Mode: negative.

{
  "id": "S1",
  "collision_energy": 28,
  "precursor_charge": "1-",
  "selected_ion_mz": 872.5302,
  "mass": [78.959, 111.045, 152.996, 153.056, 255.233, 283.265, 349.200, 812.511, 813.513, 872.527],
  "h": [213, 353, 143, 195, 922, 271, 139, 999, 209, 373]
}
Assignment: Tentative composition C45H79NO13P-. Likely class: Glycerophospholipids. Confidence 0.83. RT = 424 s.
Annotated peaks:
  m/z 78.959 O3P-
  m/z 111.045 C6H7O2-
  m/z 152.996 C3H6O5P-
  m/z 153.056 C8H9O3-
  m/z 255.233 C16H31O2-
  m/z 283.265 C18H35O2-
  m/z 812.511 C43H75NO11P- (loss of C2H4O2)
  m/z 872.527 C45H79NO13P- precursor

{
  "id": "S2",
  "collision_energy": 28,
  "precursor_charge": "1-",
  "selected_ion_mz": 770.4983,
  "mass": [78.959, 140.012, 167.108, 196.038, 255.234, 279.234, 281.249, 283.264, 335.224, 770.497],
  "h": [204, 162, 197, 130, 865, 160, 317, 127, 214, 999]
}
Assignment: Probably PE 36:4;O2, C41H74NO10P, as [M-H]-. Confidence 0.71. RT = 425 s.
Annotated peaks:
  m/z 78.959 O3P-
  m/z 140.012 C2H7NO4P-
  m/z 167.108 C10H15O2-
  m/z 196.038 C5H11NO5P-
  m/z 255.234 C16H31O2-
  m/z 279.234 C18H31O2-
  m/z 281.249 C18H33O2-
  m/z 283.264 C18H35O2-
  m/z 335.224 C20H31O4-
  m/z 770.497 C41H73NO10P- precursor

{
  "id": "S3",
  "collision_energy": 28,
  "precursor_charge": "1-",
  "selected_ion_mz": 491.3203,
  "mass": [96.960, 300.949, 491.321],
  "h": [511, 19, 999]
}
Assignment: [M-H]- of C29H48O4S; a weak lead is CCC(C=CC(C)C1CCC2C3CC=C4CC(OS(=O)(=O)O)CCC4(C)C3CCC12C)C(C)C or something close to it. Confidence 0.63. RT = 427 s.
Annotated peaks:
  m/z 96.960 HO4S-
  m/z 491.321 C29H47O4S- precursor
Candidates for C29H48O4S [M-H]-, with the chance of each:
  Hymenosulfate, CC(=CC(C)C1CCC2C3CC=C4CC(OS(=O)(=O)O)CCC4(C)C3CCC12C)C(C)C(C)C (20%)
  C=C(C)C(C)C(C)CC(C)C1CCC2C3CC=C4CC(OS(=O)(=O)O)CCC4(C)C3CCC12C (11%)
  CCC(C=CC(C)C1CCC2C3CC=C4CC(OS(=O)(=O)O)CCC4(C)C3CCC12C)C(C)C (7%)
  other (62%)

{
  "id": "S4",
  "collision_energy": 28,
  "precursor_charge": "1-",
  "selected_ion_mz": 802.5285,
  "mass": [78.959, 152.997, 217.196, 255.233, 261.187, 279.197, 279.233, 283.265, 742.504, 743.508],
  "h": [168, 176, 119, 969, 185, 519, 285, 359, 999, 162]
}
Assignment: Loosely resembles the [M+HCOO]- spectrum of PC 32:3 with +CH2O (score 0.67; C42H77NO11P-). RT = 430 s

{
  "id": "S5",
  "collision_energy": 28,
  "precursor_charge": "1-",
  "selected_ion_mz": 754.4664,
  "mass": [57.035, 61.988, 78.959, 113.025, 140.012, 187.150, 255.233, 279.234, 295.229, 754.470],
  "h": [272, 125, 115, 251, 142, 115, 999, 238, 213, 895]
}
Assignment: Tentative composition C40H69NO10P-. Confidence 0.78. RT = 431 s.
Annotated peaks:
  m/z 57.035 C3H5O-
  m/z 78.959 O3P-
  m/z 113.025 C5H5O3-
  m/z 140.012 C2H7NO4P-
  m/z 187.150 C14H19-
  m/z 255.233 C16H31O2-
  m/z 279.234 C18H31O2-
  m/z 295.229 C18H31O3-
  m/z 754.470 C40H69NO10P- precursor

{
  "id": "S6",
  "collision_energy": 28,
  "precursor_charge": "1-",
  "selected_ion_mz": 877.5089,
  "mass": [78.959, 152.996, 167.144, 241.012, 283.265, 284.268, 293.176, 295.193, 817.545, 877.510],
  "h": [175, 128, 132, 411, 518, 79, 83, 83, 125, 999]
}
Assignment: Small ions: 167.144 C11H19O-. RT = 432 s

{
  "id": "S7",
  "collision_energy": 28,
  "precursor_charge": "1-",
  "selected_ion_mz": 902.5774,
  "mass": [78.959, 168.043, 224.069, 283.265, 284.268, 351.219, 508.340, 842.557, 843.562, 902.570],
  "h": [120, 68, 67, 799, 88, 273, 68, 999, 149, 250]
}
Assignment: [M+HCOO]- of C46H84NO11P; a weak lead is CCCCCCCCCCCCCCCCCC(=O)OCC(COP(=O)([O-])OCC[N+](C)(C)C)OC(=O)CCCC=CCC1C(O)CC(=O)C1C=CC(O)CCCCC or something close to it. Confidence 0.52. RT = 433 s.
Annotated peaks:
  m/z 78.959 O3P-
  m/z 168.043 C4H11NO4P-
  m/z 224.069 C7H15NO5P-
  m/z 283.265 C18H35O2-
  m/z 351.219 C20H31O5-
  m/z 508.340 C25H51NO7P-
  m/z 842.557 C45H81NO11P- (loss of C2H4O2)
  m/z 902.570 C47H85NO13P- precursor

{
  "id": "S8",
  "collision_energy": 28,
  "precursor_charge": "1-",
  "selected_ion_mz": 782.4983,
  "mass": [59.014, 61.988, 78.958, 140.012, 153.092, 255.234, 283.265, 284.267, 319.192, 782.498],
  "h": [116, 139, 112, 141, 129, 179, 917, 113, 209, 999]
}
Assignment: Tentative composition C42H73NO10P-. Confidence 0.75. RT = 435 s.
Annotated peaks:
  m/z 59.014 C2H3O2-
  m/z 78.958 O3P-
  m/z 140.012 C2H7NO4P-
  m/z 153.092 C9H13O2-
  m/z 255.234 C16H31O2-
  m/z 283.265 C18H35O2-
  m/z 319.192 C19H27O4-
  m/z 782.498 C42H73NO10P- precursor

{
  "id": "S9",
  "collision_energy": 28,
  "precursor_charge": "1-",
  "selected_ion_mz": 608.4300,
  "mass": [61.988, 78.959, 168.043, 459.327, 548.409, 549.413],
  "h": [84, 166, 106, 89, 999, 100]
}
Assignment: A weak lead: LPC O-22:1, C30H62NO6P, [M+HCOO]-. Confidence 0.64. RT = 441 s.
Annotated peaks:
  m/z 78.959 O3P-
  m/z 168.043 C4H11NO4P-
  m/z 459.327 C25H48O5P-
  m/z 548.409 C29H59NO6P- (loss of C2H4O2)

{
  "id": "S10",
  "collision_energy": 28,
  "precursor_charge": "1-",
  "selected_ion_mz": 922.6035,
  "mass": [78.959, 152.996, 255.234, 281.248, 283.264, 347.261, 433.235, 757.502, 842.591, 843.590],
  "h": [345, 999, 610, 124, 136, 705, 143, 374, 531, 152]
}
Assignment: Tentative composition C47H89NO14P-. Confidence 0.51. RT = 442 s.
Annotated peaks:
  m/z 78.959 O3P-
  m/z 152.996 C3H6O5P-
  m/z 255.234 C16H31O2-
  m/z 283.264 C18H35O2-
  m/z 347.261 C22H35O3-
  m/z 433.235 C21H38O7P-
  m/z 757.502 C41H74O10P-
  m/z 842.591 C46H85NO10P- (loss of CH4O4)

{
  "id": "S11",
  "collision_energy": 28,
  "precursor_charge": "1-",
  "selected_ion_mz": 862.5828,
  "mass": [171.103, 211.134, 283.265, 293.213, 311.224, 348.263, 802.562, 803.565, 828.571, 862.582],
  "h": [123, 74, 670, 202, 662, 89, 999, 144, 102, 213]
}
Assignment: Probably PC 36:2;O2, C44H84NO10P, as [M+HCOO]-. Confidence 0.81. RT = 446 s.
Annotated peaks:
  m/z 171.103 C9H15O3-
  m/z 211.134 C12H19O3-
  m/z 283.265 C18H35O2-
  m/z 293.213 C18H29O3-
  m/z 311.224 C18H31O4-
  m/z 802.562 C43H81NO10P- (loss of C2H4O2)
  m/z 862.582 C45H85NO12P- precursor

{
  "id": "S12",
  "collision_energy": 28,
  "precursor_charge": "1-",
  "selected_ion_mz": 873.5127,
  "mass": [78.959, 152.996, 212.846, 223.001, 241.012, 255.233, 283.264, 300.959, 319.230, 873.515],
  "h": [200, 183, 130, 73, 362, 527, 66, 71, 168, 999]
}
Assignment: Probably PI 36:4;O, C45H79O14P, as [M-H]-. Confidence 0.75. RT = 447 s.
Annotated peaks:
  m/z 78.959 O3P-
  m/z 152.996 C3H6O5P-
  m/z 223.001 C6H8O7P-
  m/z 241.012 C6H10O8P-
  m/z 255.233 C16H31O2-
  m/z 283.264 C18H35O2-
  m/z 873.515 C45H78O14P- precursor

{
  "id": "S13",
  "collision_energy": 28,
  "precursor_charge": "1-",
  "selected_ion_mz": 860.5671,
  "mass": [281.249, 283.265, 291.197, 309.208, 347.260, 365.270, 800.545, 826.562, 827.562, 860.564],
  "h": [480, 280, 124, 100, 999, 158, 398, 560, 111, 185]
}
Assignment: Neutral losses: C2H4O2 to 800.545. RT = 449 s

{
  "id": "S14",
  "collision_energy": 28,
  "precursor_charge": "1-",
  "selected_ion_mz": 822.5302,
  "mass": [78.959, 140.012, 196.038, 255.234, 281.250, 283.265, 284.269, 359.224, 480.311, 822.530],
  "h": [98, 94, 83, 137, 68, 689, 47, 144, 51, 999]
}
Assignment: Probably PE 40:6;O2, C45H78NO10P, as [M-H]-. Confidence 0.81. RT = 454 s.
Annotated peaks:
  m/z 78.959 O3P-
  m/z 140.012 C2H7NO4P-
  m/z 196.038 C5H11NO5P-
  m/z 255.234 C16H31O2-
  m/z 281.250 C18H33O2-
  m/z 283.265 C18H35O2-
  m/z 359.224 C22H31O4-
  m/z 822.530 C45H77NO10P- precursor

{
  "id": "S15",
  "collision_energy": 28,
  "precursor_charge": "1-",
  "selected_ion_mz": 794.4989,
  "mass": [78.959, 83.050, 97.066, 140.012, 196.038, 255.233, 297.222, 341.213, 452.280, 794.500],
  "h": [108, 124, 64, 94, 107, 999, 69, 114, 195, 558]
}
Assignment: C43H73NO10P-; most likely C43H74NO10P as [M-H]-. No structure assigned. Confidence 0.95. RT = 454 s.
Annotated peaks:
  m/z 78.959 O3P-
  m/z 83.050 C5H7O-
  m/z 97.066 C6H9O-
  m/z 140.012 C2H7NO4P-
  m/z 196.038 C5H11NO5P-
  m/z 255.233 C16H31O2-
  m/z 297.222 C21H29O-
  m/z 341.213 C22H29O3-
  m/z 794.500 C43H73NO10P- precursor

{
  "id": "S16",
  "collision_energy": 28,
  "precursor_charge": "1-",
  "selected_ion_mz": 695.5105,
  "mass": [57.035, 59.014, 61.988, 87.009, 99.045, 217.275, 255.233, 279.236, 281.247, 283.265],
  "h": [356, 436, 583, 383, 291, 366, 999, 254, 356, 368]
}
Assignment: Small ions: 99.045 C5H7O2-, 87.009 C3H3O3-, 59.014 C2H3O2-, 57.035 C3H5O-. RT = 455 s

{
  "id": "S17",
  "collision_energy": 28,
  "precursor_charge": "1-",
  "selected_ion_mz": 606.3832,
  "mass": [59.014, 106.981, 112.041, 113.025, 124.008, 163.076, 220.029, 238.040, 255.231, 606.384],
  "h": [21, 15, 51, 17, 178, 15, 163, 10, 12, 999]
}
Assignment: Small ions: 113.025 C5H5O3-, 112.041 C5H6NO2-, 59.014 C2H3O2-. RT = 456 s

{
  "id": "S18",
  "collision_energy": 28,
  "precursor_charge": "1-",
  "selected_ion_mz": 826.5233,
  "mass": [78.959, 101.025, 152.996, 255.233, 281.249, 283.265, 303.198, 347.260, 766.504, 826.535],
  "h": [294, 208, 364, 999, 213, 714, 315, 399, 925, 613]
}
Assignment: Tentative composition C44H77NO11P-. Confidence 0.72. RT = 456 s.
Annotated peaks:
  m/z 78.959 O3P-
  m/z 101.025 C4H5O3-
  m/z 152.996 C3H6O5P-
  m/z 255.233 C16H31O2-
  m/z 281.249 C18H33O2-
  m/z 283.265 C18H35O2-
  m/z 303.198 C19H27O3-
  m/z 347.260 C22H35O3-
  m/z 766.504 C42H73NO9P- (loss of C2H4O2)
  m/z 826.535 C44H77NO11P- precursor

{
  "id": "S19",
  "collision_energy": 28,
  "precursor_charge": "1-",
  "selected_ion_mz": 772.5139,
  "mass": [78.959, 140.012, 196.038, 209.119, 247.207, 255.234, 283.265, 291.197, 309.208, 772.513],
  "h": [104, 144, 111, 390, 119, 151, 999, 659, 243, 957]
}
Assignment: Tentative composition C41H75NO10P-. Confidence 0.82. RT = 457 s.
Annotated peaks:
  m/z 78.959 O3P-
  m/z 140.012 C2H7NO4P-
  m/z 196.038 C5H11NO5P-
  m/z 209.119 C12H17O3-
  m/z 247.207 C17H27O-
  m/z 255.234 C16H31O2-
  m/z 283.265 C18H35O2-
  m/z 291.197 C18H27O3-
  m/z 309.208 C18H29O4-
  m/z 772.513 C41H75NO10P- precursor

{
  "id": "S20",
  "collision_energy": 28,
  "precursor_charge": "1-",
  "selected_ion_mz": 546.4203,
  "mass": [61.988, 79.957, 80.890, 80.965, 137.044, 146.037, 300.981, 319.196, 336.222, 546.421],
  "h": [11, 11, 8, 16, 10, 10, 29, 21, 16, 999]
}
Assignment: Tentative composition C30H60NO5S-. Confidence 0.74. RT = 457 s.
Annotated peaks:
  m/z 80.965 HO3S-
  m/z 137.044 C8H9S-
  m/z 146.037 C9H6O2-•
  m/z 319.196 C16H31O4S-
  m/z 336.222 C16H34NO4S-
  m/z 546.421 C30H60NO5S- precursor

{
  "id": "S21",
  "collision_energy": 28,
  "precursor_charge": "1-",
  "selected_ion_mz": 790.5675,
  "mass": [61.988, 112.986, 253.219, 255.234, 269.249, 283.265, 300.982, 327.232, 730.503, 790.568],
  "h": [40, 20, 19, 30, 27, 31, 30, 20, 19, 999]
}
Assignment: No annotation. RT = 458 s

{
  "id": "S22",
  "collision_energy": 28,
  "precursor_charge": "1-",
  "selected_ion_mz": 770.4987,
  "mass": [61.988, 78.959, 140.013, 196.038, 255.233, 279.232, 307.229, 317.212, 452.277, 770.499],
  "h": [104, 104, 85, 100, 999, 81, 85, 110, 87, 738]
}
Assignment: Tentative composition C41H73NO10P-. Likely class: Glycerophospholipids. Confidence 0.84. RT = 458 s.
Annotated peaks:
  m/z 78.959 O3P-
  m/z 140.013 C2H7NO4P-
  m/z 196.038 C5H11NO5P-
  m/z 255.233 C16H31O2-
  m/z 307.229 C19H31O3-
  m/z 317.212 C20H29O3-
  m/z 770.499 C41H73NO10P- precursor

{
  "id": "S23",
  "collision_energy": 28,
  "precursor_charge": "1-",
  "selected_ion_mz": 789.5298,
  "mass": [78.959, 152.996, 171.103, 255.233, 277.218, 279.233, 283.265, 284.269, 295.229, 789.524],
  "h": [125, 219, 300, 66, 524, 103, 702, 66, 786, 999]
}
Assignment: Small ions: 171.103 C9H15O3-. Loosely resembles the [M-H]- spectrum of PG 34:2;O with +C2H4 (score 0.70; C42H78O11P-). RT = 461 s

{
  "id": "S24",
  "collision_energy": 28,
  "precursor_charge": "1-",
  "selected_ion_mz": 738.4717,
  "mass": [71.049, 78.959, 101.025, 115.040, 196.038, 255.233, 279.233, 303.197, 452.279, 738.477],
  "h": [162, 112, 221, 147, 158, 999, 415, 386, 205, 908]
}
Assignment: Small ions: 115.040 C5H7O3-, 101.025 C4H5O3-. Candidate ion formulas, none certain: C42H64N3O8-, score 0.15. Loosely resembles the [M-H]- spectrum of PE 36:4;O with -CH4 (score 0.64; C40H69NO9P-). RT = 462 s

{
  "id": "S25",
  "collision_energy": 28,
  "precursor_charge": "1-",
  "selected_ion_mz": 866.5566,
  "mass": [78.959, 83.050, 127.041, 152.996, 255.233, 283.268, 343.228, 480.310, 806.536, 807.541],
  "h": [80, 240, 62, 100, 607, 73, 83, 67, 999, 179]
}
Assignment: Probably PC 38:6;O, C46H80NO9P, as [M+HCOO]-. Confidence 0.90. RT = 463 s.
Annotated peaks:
  m/z 78.959 O3P-
  m/z 83.050 C5H7O-
  m/z 127.041 C6H7O3-
  m/z 152.996 C3H6O5P-
  m/z 255.233 C16H31O2-
  m/z 343.228 C22H31O3-
  m/z 480.310 C23H47NO7P-
  m/z 806.536 C45H77NO9P- (loss of C2H4O2)

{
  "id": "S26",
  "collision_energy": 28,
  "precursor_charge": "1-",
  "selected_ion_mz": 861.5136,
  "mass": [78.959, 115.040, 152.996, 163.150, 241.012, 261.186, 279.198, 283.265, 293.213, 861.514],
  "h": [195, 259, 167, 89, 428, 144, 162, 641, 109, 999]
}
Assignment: Tentative composition C44H78O14P-. Confidence 0.58. RT = 463 s.
Annotated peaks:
  m/z 78.959 O3P-
  m/z 115.040 C5H7O3-
  m/z 152.996 C3H6O5P-
  m/z 163.150 C12H19-
  m/z 241.012 C6H10O8P-
  m/z 261.186 C17H25O2-
  m/z 279.198 C17H27O3-
  m/z 283.265 C18H35O2-
  m/z 293.213 C18H29O3-
  m/z 861.514 C44H78O14P- precursor

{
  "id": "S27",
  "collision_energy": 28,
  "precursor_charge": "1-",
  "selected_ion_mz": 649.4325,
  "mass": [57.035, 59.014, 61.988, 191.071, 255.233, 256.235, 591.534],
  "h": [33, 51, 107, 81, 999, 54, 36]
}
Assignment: Tentative composition C37H61O9-. Confidence 0.81. RT = 464 s.
Annotated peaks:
  m/z 59.014 C2H3O2-
  m/z 191.071 C11H11O3-
  m/z 255.233 C16H31O2-

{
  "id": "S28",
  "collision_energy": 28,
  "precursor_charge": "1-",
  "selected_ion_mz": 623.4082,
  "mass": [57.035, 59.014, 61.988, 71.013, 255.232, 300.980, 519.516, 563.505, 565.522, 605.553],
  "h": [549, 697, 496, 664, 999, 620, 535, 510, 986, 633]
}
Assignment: Tentative composition C36H60ClO6-. This ion alone may not settle the call. RT = 467 s

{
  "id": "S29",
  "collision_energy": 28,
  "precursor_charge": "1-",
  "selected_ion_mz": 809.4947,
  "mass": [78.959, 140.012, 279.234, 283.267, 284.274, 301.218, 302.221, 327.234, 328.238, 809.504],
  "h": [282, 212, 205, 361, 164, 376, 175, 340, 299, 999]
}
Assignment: The ion is C47H71NO8P-. The selected precursor is its M+1 isotope peak. Confidence 0.98. RT = 470 s

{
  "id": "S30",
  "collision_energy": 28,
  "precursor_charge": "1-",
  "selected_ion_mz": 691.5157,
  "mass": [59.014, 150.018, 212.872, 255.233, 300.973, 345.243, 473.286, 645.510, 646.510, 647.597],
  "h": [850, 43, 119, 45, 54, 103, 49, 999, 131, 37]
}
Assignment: Tentative composition C41H71O8-. Confidence 0.81. RT = 471 s.
Annotated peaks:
  m/z 59.014 C2H3O2-
  m/z 255.233 C16H31O2-
  m/z 345.243 C22H33O3-
  m/z 645.510 C40H69O6- (loss of CH2O2)

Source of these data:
Organism: Mus musculus
Instrument: Thermo Q Exactive HF hybrid Orbitrap
Medium: standard chow diet
Material: liver
Study: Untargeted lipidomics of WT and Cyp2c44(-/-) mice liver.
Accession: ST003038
